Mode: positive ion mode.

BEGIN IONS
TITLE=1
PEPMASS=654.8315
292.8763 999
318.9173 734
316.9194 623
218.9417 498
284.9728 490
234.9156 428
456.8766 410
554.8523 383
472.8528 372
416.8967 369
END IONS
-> Reads as inorganic or metal-containing ion. Confidence 0.80. Eluted at 0.4 min.

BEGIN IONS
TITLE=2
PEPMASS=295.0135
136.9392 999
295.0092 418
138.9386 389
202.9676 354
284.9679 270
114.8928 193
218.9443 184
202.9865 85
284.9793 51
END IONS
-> Reads as inorganic or metal-containing ion. Confidence 0.80. Eluted at 0.5 min.

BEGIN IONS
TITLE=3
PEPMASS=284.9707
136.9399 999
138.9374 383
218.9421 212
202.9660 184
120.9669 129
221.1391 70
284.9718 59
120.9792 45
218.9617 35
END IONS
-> Reads as inorganic or metal-containing ion. Confidence 0.80. Eluted at 0.5 min.

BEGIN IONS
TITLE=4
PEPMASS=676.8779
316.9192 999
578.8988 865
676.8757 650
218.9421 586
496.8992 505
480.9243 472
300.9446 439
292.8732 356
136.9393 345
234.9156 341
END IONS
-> Reads as inorganic or metal-containing ion. Confidence 0.80. Eluted at 0.4 min.

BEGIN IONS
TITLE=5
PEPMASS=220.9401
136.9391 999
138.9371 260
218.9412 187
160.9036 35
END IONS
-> Reads as inorganic or metal-containing ion. This scan alone may not settle the call. Confidence 0.78. Eluted at 0.5 min.

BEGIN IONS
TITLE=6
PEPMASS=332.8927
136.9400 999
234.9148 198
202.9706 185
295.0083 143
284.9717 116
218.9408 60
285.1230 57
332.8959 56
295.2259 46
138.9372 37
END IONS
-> Reads as inorganic or metal-containing ion. Confidence 0.80. Eluted at 0.5 min.

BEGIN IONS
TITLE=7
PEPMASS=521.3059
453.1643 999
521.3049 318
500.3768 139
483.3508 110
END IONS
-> Best ion formula, uncertain: C24H50KO9+. Another ion of the same compound would help confirm this. Some main peaks are unassigned, so the spectrum may be mixed. Eluted at 0.6 min.

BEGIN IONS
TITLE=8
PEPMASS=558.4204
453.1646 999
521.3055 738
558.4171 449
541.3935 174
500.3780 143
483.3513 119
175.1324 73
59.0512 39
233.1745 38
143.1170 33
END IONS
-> Best ion formula, uncertain: C27H60NO10+. This scan alone may not settle the call. Some main peaks are unassigned, so the spectrum may be mixed. Eluted at 0.6 min.

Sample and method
Source: Homo sapiens
Study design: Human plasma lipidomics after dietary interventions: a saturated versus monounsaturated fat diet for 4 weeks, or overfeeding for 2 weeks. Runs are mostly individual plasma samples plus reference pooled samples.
Material: plasma
Title: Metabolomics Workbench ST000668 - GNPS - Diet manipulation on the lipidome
